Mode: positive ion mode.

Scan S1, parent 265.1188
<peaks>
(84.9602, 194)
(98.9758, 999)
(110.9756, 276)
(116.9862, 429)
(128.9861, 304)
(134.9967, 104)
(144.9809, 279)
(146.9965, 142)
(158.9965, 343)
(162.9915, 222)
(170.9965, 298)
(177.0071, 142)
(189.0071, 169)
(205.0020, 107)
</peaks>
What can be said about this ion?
Probably not a sample metabolite as such: calcium adduct ion, CaC7H21N4O4+. (p = 0.87). It comes off at 0.2 min.

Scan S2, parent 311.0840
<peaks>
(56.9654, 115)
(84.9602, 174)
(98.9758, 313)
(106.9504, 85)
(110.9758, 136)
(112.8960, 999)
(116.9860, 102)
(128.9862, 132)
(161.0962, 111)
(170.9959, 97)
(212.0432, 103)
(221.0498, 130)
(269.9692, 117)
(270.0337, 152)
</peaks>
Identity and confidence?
Probably not a sample metabolite as such: calcium adduct ion, CaC10H23O6S+. (p = 0.54). It comes off at 0.3 min.

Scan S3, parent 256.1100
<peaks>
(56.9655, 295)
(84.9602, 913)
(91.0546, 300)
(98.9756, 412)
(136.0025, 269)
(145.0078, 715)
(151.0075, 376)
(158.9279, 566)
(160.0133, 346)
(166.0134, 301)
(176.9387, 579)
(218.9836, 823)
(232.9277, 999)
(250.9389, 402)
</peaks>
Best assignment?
Reads as inorganic or metal-containing ion. A better scan would help confirm this. (p = 0.78). It comes off at 0.3 min.

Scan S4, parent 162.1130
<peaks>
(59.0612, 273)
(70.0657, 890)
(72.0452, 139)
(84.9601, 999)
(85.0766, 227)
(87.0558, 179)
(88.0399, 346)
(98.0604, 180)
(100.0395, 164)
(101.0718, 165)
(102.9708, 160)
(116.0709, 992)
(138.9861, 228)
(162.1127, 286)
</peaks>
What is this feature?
The ion is C7H16NO3+. (p = 0.97). It comes off at 1.5 min.
Peak assignments: 162.1127: precursor; 116.0709: C5H10NO2+; 100.0395: C4H6NO2+; 98.0604: C5H8NO+; 88.0399: C3H6NO2+; 72.0452: C3H6NO+; 70.0657: C4H8N+

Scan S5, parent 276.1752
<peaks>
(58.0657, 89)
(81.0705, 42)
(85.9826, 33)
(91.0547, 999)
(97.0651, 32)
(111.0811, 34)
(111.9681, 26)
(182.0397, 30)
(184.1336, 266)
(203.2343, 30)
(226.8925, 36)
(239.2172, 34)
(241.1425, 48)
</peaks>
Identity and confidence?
Best ion formula, uncertain: C20H22N+. (p = 0.78). It comes off at 2.6 min.
Peak assignments: 91.0547: C7H7+; 81.0705: C6H9+; 58.0657: C3H8N+

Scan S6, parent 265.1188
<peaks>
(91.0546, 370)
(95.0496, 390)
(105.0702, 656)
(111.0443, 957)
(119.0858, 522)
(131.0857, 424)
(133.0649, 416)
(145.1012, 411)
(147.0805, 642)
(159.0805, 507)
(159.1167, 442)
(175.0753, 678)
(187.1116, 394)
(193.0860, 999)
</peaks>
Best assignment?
The ion is C13H17N2O4+. A better scan would help confirm this. (p = 0.91). It comes off at 2.7 min.
Peak assignments: 193.0860: C11H13O3+; 175.0753: C11H11O2+; 159.1167: C12H15+; 159.0805: C11H11O+; 147.0805: C10H11O+; 145.1012: C11H13+; 133.0649: C9H9O+; 131.0857: C10H11+; 119.0858: C9H11+; 111.0443: C6H7O2+; 105.0702: C8H9+; 95.0496: C6H7O+; 91.0546: C7H7+

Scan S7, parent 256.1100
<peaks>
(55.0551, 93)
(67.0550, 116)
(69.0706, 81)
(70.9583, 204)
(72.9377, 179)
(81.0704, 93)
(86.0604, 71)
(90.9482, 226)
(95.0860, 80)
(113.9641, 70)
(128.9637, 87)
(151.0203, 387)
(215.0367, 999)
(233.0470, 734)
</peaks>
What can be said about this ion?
Probably not a sample metabolite as such: iron adduct ion, FeC10H25O2Na+. (p = 0.64). It comes off at 2.9 min.

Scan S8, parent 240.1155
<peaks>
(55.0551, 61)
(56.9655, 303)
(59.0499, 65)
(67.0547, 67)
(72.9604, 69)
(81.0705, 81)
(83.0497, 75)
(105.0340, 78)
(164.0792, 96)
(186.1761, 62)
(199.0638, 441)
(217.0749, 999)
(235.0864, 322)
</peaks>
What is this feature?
Reads as metal adduct ion. (p = 0.68). It comes off at 2.9 min.

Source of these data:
Source given for the study: chemicals
MS platform: Q Exactive Plus
Preparation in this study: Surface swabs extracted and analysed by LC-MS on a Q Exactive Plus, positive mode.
Material: surface swab
Method: positive mode, Q Exactive Plus
Setting: stair handrail
Title: 06242021-swab-project- -run-by
Repository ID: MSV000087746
